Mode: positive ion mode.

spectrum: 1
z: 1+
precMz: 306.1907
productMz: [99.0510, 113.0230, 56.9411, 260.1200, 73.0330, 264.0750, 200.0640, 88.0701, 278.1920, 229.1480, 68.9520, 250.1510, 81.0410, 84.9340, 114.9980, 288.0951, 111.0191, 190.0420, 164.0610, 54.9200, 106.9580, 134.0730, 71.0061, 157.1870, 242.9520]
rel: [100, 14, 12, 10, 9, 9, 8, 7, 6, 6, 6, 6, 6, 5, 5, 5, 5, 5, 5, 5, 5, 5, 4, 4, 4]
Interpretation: No formula scored well. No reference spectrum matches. It comes off at 35.5 min.

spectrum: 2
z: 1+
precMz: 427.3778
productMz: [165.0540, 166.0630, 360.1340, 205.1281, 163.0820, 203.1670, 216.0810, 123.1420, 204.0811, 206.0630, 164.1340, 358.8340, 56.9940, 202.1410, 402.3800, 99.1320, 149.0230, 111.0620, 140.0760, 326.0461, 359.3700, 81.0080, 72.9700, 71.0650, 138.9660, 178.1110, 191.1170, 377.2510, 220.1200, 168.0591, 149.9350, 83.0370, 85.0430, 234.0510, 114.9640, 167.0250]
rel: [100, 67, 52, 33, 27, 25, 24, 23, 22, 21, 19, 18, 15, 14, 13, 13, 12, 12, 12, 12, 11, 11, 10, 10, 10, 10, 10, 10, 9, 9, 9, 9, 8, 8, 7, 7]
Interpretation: Ion formula probably C26H51O4+. Much of the strong signal is not assigned to this ion. It comes off at 35.4 min.

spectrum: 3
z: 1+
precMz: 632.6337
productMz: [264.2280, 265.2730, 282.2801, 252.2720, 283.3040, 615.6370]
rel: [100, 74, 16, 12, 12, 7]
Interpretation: Composition C42H82NO2+; not identified further. A better scan would help confirm this. Much of the strong signal is not assigned to this ion. It comes off at 35.4 min.

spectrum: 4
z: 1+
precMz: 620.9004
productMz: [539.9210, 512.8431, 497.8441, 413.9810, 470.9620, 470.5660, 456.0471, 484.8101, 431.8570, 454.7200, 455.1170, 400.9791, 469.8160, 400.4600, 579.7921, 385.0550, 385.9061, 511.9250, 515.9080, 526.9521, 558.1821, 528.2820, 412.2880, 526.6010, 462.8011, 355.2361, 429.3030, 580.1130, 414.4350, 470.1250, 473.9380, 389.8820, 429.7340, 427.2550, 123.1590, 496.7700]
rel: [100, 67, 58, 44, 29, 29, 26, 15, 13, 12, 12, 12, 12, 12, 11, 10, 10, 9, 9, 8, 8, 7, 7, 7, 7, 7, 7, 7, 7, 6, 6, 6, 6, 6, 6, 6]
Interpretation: Reads as inorganic or metal-containing ion. It comes off at 35.5 min.

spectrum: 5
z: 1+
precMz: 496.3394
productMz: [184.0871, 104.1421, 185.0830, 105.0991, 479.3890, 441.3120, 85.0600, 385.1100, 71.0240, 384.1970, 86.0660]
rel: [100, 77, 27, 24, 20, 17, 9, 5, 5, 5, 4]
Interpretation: Ion formula probably C24H51NO7P+. A better scan would help confirm this. It comes off at 35.5 min.

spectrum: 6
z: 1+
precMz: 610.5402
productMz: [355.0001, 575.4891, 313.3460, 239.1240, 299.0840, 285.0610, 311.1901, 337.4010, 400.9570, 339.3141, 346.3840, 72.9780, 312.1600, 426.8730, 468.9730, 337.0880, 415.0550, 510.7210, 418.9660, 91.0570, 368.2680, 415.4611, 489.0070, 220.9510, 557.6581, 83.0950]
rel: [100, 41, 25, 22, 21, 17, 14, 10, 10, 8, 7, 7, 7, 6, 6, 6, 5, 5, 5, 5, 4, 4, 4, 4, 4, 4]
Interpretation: Ion formula probably C37H72NO5+. A better scan would help confirm this. It comes off at 35.5 min.

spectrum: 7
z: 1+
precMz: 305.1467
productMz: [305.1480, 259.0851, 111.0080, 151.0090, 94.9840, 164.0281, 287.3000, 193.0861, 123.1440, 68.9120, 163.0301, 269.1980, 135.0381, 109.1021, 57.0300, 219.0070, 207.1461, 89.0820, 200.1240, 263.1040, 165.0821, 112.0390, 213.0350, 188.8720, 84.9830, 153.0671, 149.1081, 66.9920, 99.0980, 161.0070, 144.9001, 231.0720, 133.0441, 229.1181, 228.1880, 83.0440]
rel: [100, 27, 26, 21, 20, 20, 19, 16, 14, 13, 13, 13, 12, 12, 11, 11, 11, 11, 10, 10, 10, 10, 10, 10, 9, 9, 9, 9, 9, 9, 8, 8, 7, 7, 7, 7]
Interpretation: Ion formula probably C14H22N2NaO4+. This ion alone may not settle the call. It comes off at 35.4 min.

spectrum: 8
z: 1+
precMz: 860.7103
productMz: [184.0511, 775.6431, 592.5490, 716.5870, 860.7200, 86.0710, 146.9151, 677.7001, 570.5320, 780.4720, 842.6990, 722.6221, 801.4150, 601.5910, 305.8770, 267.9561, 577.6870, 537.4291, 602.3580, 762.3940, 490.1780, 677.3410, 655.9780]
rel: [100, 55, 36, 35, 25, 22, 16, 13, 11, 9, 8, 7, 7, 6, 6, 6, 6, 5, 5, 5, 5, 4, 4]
annotation: [null, null, null, null, null, null, null, null, null, null, "C49H97NO7P+ loss of H2O", null, null, "C41H77O2+", null, null, null, null, null, null, null, null, null]
Interpretation: Ion formula probably C49H99NO8P+. It comes off at 35.4 min.

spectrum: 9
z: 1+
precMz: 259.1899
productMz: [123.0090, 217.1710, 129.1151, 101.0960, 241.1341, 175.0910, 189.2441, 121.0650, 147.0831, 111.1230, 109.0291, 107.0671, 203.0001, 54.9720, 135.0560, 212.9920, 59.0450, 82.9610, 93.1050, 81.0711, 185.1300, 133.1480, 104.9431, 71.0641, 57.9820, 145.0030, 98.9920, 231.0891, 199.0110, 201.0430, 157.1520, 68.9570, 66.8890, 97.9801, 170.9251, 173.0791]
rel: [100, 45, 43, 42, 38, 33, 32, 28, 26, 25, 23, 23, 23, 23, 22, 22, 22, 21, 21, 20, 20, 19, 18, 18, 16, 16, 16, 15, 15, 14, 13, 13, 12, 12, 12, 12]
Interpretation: No formula scored well. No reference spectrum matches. It comes off at 35.4 min.

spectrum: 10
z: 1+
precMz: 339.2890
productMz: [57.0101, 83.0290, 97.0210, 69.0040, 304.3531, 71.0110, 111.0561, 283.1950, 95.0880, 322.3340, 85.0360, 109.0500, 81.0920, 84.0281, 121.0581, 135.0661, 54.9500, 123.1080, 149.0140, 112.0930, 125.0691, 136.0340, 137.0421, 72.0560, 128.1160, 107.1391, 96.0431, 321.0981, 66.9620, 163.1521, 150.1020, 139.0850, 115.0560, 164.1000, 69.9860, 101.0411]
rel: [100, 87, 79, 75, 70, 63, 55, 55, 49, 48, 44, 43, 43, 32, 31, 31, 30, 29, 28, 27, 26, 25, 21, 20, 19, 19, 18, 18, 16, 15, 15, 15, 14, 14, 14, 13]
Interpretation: No formula scored well. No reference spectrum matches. It comes off at 35.4 min.

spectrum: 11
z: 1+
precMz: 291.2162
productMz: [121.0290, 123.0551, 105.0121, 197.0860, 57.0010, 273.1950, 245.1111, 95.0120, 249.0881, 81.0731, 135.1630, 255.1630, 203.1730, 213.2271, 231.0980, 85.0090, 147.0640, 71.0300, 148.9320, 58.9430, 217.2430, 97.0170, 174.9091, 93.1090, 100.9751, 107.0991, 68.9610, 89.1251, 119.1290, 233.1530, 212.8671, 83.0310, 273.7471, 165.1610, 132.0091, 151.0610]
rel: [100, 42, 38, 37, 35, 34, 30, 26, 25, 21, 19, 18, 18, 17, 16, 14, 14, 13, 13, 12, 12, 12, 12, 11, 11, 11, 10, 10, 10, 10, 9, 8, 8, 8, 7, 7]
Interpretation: No formula scored well. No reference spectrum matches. It comes off at 35.5 min.

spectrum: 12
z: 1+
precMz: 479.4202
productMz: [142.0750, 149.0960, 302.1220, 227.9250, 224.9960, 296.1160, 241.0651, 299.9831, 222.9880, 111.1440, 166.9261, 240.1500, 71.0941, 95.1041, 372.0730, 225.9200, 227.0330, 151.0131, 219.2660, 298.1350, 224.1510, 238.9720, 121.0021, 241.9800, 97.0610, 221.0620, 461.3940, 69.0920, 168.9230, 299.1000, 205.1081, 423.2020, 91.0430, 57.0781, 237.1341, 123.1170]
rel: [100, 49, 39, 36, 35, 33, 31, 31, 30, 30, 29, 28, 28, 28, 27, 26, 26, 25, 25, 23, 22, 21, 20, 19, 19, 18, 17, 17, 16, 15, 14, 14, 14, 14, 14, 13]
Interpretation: No formula scored well. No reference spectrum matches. It comes off at 35.5 min.

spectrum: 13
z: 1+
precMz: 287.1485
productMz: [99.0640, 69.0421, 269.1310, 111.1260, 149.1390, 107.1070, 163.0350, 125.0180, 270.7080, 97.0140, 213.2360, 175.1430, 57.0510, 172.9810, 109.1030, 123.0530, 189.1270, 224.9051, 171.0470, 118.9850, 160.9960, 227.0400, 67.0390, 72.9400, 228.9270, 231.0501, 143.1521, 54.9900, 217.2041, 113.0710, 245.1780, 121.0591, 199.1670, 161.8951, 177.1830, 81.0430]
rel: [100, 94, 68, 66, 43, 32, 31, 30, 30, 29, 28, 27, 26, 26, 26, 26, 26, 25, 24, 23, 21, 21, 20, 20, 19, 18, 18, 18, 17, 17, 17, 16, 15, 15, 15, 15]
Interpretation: No formula scored well. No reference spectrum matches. It comes off at 35.5 min.

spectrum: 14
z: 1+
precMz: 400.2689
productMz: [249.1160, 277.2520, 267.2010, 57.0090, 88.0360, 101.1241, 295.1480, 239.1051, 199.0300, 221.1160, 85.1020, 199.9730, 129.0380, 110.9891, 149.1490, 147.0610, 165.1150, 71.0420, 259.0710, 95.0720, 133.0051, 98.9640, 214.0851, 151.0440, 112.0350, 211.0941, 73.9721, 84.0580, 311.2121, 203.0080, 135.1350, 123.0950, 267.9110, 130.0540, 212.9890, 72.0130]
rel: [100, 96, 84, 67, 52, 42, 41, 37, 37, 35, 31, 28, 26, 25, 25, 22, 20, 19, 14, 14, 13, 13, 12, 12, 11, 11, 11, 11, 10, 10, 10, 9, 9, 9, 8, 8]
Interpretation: Ion formula probably C21H38NO6+. Much of the strong signal is not assigned to this ion. It comes off at 35.4 min.

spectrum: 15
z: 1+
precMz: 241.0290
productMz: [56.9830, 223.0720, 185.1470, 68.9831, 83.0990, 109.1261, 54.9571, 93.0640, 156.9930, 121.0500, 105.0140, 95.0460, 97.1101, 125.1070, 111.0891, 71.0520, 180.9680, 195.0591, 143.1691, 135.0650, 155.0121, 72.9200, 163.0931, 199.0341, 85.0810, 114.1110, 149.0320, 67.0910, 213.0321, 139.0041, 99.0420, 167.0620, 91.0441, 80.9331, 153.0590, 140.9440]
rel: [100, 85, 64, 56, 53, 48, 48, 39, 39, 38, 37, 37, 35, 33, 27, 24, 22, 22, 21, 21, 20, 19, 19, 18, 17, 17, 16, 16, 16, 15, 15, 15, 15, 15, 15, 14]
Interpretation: No formula scored well. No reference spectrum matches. It comes off at 35.5 min.

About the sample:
Organism or sample type: Homo sapiens
Mass spectrometer: Orbitrap Eclipse
Run details: method: MS/MS in quadrupole linear ion trap; material: plasma (NIST SRM 1950 reference material)
Title: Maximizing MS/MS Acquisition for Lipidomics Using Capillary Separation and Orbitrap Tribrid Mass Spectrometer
